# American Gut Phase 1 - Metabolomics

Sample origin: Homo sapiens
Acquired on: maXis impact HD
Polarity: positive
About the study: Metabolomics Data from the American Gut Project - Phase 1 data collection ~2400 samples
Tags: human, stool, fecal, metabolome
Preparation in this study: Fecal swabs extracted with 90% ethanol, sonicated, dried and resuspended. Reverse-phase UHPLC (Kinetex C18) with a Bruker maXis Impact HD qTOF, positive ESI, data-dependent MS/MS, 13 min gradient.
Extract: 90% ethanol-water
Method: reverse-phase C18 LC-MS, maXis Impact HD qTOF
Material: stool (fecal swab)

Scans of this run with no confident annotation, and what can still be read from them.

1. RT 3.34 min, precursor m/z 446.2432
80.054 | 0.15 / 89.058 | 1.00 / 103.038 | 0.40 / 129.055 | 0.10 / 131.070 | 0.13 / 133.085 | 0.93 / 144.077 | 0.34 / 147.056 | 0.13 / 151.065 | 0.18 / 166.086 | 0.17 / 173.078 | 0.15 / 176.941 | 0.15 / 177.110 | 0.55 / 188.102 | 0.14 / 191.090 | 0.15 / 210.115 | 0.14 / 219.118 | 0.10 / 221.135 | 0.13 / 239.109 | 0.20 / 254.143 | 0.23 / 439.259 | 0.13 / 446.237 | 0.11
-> Small ions: 131.070 C6H11O3+, 129.055 C6H9O3+.

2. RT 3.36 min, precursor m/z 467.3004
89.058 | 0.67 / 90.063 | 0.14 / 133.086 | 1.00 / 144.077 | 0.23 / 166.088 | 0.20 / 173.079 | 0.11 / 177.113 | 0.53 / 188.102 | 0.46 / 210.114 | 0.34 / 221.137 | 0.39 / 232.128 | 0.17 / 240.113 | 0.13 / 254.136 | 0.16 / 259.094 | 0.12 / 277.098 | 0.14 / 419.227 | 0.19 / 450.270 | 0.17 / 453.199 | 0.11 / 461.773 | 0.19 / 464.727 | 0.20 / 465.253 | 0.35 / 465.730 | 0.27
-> Ion formula probably C26H43O7+. Some main peaks are unassigned, so the spectrum may be mixed.

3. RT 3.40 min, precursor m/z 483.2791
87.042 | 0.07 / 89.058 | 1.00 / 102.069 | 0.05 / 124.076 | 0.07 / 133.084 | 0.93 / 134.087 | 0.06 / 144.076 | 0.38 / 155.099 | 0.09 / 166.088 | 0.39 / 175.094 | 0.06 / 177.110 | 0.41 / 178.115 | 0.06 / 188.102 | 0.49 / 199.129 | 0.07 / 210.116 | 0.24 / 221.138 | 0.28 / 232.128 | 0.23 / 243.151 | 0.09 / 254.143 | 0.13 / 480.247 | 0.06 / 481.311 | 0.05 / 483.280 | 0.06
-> Small ions: 144.076 C5H10N3O2+, 124.076 C7H10NO+.

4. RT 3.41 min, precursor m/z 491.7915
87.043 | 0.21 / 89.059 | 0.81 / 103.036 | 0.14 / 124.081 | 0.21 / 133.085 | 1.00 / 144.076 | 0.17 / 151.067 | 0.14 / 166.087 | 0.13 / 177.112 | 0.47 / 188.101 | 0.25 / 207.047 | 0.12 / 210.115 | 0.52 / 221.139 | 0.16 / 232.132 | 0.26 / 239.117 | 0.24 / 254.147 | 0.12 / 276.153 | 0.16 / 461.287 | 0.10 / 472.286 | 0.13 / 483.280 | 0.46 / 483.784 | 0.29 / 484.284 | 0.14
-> Small ions: 144.076 C5H10N3O2+, 89.059 C4H9O2+, 87.043 C4H7O2+.

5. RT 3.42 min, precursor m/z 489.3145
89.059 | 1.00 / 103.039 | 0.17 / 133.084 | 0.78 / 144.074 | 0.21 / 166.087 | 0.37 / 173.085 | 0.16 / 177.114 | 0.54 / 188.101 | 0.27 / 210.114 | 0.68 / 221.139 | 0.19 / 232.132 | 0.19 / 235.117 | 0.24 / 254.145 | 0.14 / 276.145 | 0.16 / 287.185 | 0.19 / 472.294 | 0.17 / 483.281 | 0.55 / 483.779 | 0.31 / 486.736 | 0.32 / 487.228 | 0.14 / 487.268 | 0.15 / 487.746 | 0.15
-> Small ions: 103.039 C4H7O3+, 89.059 C4H9O2+.

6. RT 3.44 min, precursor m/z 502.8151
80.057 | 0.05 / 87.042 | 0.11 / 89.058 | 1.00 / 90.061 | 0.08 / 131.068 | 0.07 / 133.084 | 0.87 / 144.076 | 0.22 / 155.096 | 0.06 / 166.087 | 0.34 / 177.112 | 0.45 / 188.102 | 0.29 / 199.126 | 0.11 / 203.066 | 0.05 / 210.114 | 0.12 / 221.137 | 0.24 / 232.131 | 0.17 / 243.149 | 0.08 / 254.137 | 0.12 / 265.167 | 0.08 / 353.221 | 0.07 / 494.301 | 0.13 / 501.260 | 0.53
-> Small ions: 166.087 C9H12NO2+, 144.076 C5H10N3O2+.

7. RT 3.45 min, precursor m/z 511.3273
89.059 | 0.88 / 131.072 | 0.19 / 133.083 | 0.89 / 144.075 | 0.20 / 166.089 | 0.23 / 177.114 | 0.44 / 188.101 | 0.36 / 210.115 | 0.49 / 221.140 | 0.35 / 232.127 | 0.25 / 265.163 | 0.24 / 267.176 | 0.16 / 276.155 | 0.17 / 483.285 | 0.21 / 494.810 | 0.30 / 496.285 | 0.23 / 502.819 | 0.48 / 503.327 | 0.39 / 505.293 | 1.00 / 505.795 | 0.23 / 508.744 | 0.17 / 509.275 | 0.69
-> Ion formula probably C28H47O8+. This scan alone may not settle the call. Some main peaks are unassigned, so the spectrum may be mixed.

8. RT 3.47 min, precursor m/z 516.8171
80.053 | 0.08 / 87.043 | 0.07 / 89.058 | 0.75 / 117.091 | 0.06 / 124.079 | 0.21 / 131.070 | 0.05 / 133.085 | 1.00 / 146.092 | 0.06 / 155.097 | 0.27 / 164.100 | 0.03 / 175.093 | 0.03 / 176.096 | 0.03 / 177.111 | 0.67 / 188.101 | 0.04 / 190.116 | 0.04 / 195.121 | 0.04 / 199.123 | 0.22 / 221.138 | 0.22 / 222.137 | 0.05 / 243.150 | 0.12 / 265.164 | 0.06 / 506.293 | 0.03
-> Small ions: 146.092 C5H12N3O2+, 117.091 C6H13O2+, 87.043 C4H7O2+.

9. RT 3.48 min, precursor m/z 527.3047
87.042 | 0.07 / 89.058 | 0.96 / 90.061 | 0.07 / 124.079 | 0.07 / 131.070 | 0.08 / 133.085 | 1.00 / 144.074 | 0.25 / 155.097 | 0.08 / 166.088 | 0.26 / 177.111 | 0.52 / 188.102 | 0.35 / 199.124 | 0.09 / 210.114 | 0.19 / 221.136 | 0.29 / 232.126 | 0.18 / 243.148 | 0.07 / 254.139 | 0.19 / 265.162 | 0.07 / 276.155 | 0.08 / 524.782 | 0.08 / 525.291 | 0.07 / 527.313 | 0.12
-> Ion formula probably C24H47O12+. This scan alone may not settle the call. Some main peaks are unassigned, so the spectrum may be mixed.

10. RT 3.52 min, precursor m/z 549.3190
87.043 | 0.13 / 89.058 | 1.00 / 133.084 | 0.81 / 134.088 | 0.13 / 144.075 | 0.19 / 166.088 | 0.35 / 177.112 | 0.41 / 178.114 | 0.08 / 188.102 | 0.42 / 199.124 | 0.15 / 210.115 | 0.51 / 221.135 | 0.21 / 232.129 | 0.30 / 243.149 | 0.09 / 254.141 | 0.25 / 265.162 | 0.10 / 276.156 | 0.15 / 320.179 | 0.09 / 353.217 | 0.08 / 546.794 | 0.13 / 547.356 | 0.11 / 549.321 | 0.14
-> Small ions: 87.043 C4H7O2+.

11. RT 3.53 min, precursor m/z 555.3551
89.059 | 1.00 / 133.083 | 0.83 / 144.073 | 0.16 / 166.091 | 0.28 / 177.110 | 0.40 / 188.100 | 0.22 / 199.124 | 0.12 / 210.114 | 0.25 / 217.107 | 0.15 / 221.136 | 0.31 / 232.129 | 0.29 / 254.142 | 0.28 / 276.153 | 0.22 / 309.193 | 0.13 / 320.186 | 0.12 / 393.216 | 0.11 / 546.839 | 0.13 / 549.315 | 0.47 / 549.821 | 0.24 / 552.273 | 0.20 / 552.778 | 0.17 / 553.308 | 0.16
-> Ion formula probably C30H51O9+. This scan alone may not settle the call. Some main peaks are unassigned, so the spectrum may be mixed.

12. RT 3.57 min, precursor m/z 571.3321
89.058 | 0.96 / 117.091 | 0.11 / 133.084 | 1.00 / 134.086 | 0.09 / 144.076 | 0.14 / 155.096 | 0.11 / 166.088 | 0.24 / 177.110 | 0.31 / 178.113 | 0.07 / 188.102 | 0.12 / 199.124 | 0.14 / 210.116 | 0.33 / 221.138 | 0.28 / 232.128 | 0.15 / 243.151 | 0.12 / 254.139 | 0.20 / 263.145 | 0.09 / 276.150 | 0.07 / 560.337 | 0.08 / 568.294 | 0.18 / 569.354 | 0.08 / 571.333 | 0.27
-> Ion formula probably C26H51O13+. Another ion of the same compound would help confirm this. Some main peaks are unassigned, so the spectrum may be mixed.

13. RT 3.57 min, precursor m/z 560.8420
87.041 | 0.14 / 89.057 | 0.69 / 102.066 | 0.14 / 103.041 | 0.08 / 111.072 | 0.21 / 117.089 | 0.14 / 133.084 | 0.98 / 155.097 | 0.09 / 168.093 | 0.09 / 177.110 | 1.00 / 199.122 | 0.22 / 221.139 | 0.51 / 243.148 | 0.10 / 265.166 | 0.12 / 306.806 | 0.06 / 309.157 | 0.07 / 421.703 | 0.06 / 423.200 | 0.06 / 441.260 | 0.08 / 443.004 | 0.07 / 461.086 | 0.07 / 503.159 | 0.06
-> Small ions: 102.066 C3H8N3O+.

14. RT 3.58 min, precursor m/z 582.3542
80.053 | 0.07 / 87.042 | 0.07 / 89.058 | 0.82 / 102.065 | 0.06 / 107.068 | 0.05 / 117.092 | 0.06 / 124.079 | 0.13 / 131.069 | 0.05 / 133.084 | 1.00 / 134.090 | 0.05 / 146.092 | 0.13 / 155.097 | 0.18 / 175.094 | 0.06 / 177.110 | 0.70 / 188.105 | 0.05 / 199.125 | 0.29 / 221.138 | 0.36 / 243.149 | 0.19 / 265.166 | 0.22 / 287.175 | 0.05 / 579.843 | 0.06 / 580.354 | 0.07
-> Small ions: 146.092 C5H12N3O2+, 102.065 C3H8N3O+.

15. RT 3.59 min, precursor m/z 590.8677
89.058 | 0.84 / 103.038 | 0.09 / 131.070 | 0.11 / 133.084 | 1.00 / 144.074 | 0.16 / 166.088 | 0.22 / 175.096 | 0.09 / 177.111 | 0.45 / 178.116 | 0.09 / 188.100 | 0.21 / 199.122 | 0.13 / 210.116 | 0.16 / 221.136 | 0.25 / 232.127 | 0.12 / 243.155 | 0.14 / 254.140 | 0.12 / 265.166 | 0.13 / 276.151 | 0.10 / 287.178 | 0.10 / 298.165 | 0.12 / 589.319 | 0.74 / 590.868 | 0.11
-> Small ions: 131.070 C6H11O3+, 103.038 C4H7O3+.

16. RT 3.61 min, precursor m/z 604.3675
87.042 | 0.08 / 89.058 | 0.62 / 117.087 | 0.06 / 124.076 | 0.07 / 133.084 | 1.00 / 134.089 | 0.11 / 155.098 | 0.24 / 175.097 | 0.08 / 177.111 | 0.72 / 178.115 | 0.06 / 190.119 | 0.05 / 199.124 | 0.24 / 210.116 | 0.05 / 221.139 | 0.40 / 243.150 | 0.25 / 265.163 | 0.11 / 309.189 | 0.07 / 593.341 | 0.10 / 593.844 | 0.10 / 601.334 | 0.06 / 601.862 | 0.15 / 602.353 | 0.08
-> Ion formula C30H54NO11+; adduct and structure open. This scan alone may not settle the call. Some main peaks are unassigned, so the spectrum may be mixed.

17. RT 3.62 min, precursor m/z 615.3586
80.049 | 0.08 / 87.043 | 0.09 C4H7O2+ / 89.059 | 0.58 C4H9O2+ / 103.036 | 0.08 / 111.071 | 0.08 / 131.071 | 0.10 C6H11O3+ / 133.085 | 1.00 / 144.073 | 0.19 / 166.088 | 0.19 / 177.110 | 0.49 / 188.101 | 0.33 / 210.116 | 0.19 / 221.138 | 0.24 C10H21O5+ / 230.155 | 0.09 / 232.129 | 0.26 / 254.140 | 0.11 / 265.162 | 0.17 / 276.157 | 0.09 / 611.828 | 0.10 / 612.341 | 0.08 / 613.387 | 0.08 / 615.359 | 0.11 precursor
-> Ion formula probably C28H55O14+. Another ion of the same compound would help confirm this. Confidence 0.87.

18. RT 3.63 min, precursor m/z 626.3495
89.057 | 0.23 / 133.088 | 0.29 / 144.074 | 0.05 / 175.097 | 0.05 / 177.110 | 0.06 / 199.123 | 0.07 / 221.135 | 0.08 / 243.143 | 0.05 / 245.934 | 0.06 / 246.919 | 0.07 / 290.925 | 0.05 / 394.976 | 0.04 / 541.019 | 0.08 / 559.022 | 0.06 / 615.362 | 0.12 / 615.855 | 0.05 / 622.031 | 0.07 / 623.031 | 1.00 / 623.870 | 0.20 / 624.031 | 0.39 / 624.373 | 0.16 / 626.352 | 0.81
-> Ion formula probably C30H53NNaO11+. Another ion of the same compound would help confirm this. Some main peaks are unassigned, so the spectrum may be mixed.

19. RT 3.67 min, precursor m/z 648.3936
80.054 | 0.15 / 87.041 | 0.14 / 89.058 | 0.92 / 102.066 | 0.14 / 117.089 | 0.09 / 124.079 | 0.17 / 133.085 | 1.00 / 144.072 | 0.13 / 146.091 | 0.10 / 155.097 | 0.15 / 175.095 | 0.14 C8H15O4+ / 177.112 | 0.76 / 199.123 | 0.36 / 221.137 | 0.42 C10H21O5+ / 243.149 | 0.13 / 265.162 | 0.16 C12H25O6+ / 287.177 | 0.23 C22H23+ / 309.190 | 0.12 C14H29O7+ / 375.206 | 0.09 / 645.882 | 0.34 / 646.384 | 0.13 / 646.886 | 0.08
-> Ion formula probably C32H58NO12+. This scan alone may not settle the call. Confidence 0.80.

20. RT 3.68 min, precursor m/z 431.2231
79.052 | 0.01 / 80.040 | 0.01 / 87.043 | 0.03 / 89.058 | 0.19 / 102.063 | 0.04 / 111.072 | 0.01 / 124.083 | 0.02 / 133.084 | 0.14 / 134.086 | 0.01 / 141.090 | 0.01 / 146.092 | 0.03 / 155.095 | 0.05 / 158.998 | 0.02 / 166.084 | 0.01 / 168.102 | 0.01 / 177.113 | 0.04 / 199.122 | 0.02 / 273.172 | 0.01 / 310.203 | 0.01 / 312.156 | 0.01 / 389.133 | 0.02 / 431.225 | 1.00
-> Ion formula probably C19H36NaO9+. Another ion of the same compound would help confirm this.

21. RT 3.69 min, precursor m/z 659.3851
87.046 | 0.22 / 89.058 | 0.87 / 102.067 | 0.12 C3H8N3O+ / 117.092 | 0.12 / 133.085 | 1.00 / 144.078 | 0.21 / 166.088 | 0.27 / 177.110 | 0.29 / 210.116 | 0.19 C14H14N2+• / 221.141 | 0.26 / 254.136 | 0.20 C9H16N7O2+ / 295.688 | 0.15 / 309.189 | 0.14 / 310.208 | 0.12 C11H28N5O5+ / 397.265 | 0.13 / 551.300 | 0.16 C29H39N6O5+ / 572.235 | 0.11 / 655.371 | 0.11 / 655.856 | 0.31 / 656.358 | 0.23 / 657.863 | 0.13 / 659.381 | 0.21 precursor
-> Ion formula probably C32H51N8O7+. The call may need more than this one scan. Confidence 0.54.
Chance of each structure for C32H50N8O7 [M+H]+: CC(C)CC(NC(=O)C(Cc1cnc[nH]1)NC(=O)C(N)C(C)C)C(=O)N1CCCC1C(=O)N1CCCC1C(=O)N1CCCC1C(=O)O 0.15 | not listed 0.85

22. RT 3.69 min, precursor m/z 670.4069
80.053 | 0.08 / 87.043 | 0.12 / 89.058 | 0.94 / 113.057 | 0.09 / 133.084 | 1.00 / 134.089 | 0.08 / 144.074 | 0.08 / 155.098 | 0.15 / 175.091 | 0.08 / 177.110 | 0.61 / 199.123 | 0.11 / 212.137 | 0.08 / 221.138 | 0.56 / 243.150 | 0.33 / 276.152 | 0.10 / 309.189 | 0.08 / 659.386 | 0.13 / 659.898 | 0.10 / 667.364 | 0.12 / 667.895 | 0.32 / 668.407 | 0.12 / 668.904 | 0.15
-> Small ions: 87.043 C4H7O2+.
